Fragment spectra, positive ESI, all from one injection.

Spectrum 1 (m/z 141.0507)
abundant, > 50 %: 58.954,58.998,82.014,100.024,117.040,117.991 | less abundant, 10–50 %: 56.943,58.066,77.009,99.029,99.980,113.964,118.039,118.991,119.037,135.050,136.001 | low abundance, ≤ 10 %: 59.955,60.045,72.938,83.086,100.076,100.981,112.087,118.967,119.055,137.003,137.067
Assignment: Reads as magnesium adduct ion (MgC4H9N2O2+). (p = 0.75) The spectrum may be mixed. It comes off at 351 s. CE 40.

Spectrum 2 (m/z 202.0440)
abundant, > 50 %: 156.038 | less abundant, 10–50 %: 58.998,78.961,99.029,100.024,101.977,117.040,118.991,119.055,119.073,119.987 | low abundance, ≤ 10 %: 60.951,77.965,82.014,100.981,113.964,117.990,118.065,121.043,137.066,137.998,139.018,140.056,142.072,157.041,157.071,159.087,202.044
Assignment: Ion formula C9H11ClNO2+; adduct and structure open. What was isolated is the M+2 isotope of that ion. The spectrum may be mixed. It comes off at 351 s. CE 40.

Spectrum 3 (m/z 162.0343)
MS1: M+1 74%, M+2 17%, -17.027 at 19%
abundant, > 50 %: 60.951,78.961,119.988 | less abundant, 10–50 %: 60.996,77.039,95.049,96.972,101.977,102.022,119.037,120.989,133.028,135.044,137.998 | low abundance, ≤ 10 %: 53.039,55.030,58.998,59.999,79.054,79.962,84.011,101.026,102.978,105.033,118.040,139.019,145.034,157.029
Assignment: Neutral losses: C3H6 to 119.988. Fragments with one fitting formula: 55.030 C2H3N2+. No formula scored well. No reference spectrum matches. It comes off at 351 s. CE 40.

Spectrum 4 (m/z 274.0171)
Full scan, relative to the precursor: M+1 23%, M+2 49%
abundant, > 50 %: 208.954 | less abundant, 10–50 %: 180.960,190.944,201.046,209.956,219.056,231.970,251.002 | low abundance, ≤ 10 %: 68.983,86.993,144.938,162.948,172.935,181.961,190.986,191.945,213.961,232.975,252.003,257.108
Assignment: Likely inorganic or metal-containing ion. (p = 0.80). It comes off at 351 s. CE 40.

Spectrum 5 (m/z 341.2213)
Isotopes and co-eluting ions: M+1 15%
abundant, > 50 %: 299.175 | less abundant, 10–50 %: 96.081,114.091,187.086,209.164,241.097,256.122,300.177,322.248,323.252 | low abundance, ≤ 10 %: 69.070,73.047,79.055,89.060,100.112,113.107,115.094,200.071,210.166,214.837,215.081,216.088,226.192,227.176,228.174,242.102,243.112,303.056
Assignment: Neutral losses: C3H6 to 299.175. Candidate ion formulas, none certain: C21H29N2O2+ (64% of fragment height). Assuming C21H29N2O2+: peaks explained: 299.175 C18H23N2O2+, 243.112 C14H15N2O2+, 241.097 C14H13N2O2+, 227.176 C12H23N2O2+, 215.081 C12H11N2O2+, 209.164 C12H21N2O+, 187.086 C11H11N2O+, 114.091 C6H12NO+, 113.107 C6H13N2+, 96.081 C6H10N+, 69.070 C5H9+. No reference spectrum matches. It comes off at 352 s. CE 40.

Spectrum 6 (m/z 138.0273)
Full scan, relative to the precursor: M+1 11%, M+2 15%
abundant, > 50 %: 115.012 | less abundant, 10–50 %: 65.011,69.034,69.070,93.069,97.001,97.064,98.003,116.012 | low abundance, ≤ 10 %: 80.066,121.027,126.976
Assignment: Reads as magnesium adduct ion (MgC4H6N2O2+). (p = 0.51). It comes off at 352 s. CE 40.

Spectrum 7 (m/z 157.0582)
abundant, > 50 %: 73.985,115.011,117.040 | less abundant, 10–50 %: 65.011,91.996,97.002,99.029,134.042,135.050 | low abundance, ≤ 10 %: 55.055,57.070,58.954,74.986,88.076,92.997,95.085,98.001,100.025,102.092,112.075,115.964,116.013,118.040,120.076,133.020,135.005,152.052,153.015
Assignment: Reads as magnesium adduct ion (MgC5H11NO3+). (p = 0.92). It comes off at 352 s. CE 40.

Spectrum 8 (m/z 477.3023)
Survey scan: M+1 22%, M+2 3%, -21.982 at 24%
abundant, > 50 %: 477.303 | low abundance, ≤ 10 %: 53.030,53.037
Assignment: Ion formula C22H46NaO9+; adduct and structure open. Another ion of the same compound would help confirm this. It comes off at 353 s. CE 40.

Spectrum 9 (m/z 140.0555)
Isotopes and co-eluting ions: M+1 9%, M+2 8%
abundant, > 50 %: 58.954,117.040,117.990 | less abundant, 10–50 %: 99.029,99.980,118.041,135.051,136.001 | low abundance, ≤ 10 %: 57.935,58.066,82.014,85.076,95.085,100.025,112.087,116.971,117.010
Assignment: Reads as magnesium adduct ion (MgC5H10NO2+). (p = 0.67). It comes off at 354 s. CE 40.

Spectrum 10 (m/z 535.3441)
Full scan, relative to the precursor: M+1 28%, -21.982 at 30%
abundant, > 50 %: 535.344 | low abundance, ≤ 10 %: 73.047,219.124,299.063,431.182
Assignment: Likely siloxane background ion. A better scan would help confirm this. (p = 0.93). It comes off at 354 s. CE 40.

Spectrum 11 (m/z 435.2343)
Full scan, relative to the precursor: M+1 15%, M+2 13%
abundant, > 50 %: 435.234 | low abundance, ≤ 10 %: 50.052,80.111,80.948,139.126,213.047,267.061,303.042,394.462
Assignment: Tentative composition C19H40KO8+. Another ion of the same compound would help confirm this. It comes off at 354 s. CE 40.

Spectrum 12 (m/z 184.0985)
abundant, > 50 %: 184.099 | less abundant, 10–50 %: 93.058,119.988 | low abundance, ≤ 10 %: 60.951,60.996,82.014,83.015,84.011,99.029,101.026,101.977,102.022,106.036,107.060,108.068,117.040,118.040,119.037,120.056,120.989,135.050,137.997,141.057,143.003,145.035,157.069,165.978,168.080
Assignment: Fragments with one fitting formula: 107.060 C6H7N2+. No formula scored well. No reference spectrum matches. The spectrum may be mixed. It comes off at 355 s. CE 40.

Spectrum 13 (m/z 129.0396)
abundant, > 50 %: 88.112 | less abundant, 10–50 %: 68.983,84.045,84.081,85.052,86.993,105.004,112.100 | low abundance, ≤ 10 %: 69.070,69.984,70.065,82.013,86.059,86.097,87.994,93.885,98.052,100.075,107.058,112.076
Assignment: Reads as magnesium adduct ion (MgC4H9O3+). A better scan would help confirm this. (p = 0.90) The spectrum may be mixed. It comes off at 356 s. CE 40.

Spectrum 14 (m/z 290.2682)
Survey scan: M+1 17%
abundant, > 50 %: 290.268 [precursor] | less abundant, 10–50 %: 88.076 [C4H10NO+],228.231 [C14H30NO+ loss of C2H6O2] | low abundance, ≤ 10 %: 57.070 [C4H9+],58.065,70.065 [C4H8N+],71.086,85.101,102.091 [C5H12NO+],225.942,229.234,272.259 [C16H34NO2+ loss of H2O]
Assignment: [M+H]+ of C16H35NO3; probably 2-[decyl-[2-(2-hydroxyethoxy)ethyl]amino]ethanol, CCCCCCCCCCN(CCO)CCOCCO or a near isomer. (p = 0.71). It comes off at 356 s. CE 40.
Chance of each structure for C16H35NO3 [M+H]+: 2-[decyl-[2-(2-hydroxyethoxy)ethyl]amino]ethanol, CCCCCCCCCCN(CCO)CCOCCO (71%) | something else (29%)

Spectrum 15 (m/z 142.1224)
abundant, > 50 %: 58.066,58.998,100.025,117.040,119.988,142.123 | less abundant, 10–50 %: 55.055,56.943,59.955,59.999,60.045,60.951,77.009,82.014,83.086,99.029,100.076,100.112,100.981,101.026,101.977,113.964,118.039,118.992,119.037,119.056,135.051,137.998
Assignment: Ion formula C8H16NO+; adduct and structure open. A better scan would help confirm this. Some main peaks are unassigned, so the spectrum may be mixed. The spectrum may be mixed. It comes off at 356 s. CE 40.

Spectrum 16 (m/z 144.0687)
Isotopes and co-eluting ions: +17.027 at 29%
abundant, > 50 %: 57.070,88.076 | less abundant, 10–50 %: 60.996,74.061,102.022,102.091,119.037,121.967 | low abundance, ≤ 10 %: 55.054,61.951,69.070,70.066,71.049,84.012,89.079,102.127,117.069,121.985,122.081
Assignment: Neutral losses: C3H6 to 102.022. Fragments with one fitting formula: 69.070 C5H9+. No formula scored well. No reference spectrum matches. It comes off at 357 s. CE 40.

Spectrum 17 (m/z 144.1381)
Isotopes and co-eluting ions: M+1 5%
abundant, > 50 %: 144.138 [precursor] | less abundant, 10–50 %: 57.070 [C4H9+ loss of C4H9NO],74.061 [C3H8NO+ loss of C5H10],88.076 [C4H10NO+ loss of C4H8],102.092 [C5H12NO+ loss of C3H6] | low abundance, ≤ 10 %: 55.055 [C4H7+ loss of C4H11NO],60.996,62.949,71.050 [C4H7O+ loss of C4H11N],84.012,102.022,102.128 [C6H16N+ loss of C2H2O],117.040,117.070,119.037,120.989,121.985
Assignment: Likely formula C8H17NO ([M+H]+, ion C8H18NO+). A better scan would help confirm this. (p = 0.92). It comes off at 358 s. CE 40.
Chance of each structure for C8H17NO [M+H]+: Octanamide, CCCCCCCC(N)=O (40%) | something else (60%)

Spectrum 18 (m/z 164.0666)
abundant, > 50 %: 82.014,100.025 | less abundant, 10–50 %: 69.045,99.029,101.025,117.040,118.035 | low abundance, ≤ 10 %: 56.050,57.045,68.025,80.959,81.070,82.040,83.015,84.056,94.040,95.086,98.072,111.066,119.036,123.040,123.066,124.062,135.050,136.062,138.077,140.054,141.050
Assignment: Reads as magnesium adduct ion (MgC6H10N3O+). (p = 0.77). It comes off at 358 s. CE 40.

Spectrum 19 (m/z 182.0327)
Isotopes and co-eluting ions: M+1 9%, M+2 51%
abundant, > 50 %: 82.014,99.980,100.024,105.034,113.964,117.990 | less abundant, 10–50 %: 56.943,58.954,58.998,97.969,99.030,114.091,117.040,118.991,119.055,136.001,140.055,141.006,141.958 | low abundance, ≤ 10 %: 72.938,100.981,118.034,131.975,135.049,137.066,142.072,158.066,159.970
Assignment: No formula scored well. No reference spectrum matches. It comes off at 358 s. CE 40.

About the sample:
Organism or sample type: Homo sapiens
Instrument: Thermo Q Exactive HF-X Orbitrap
Sample metadata: genotype: ESRP1 knockdown (shRNA); method: positive ion mode; strain: SNU-668 Erastin-resistant; material: gastric cancer cells; chromatography: Reversed phase; ACQUITY UPLC HSS T3 (100 x 2.1 mm, 1.8 µm); sample source: siESRP1_1
Title: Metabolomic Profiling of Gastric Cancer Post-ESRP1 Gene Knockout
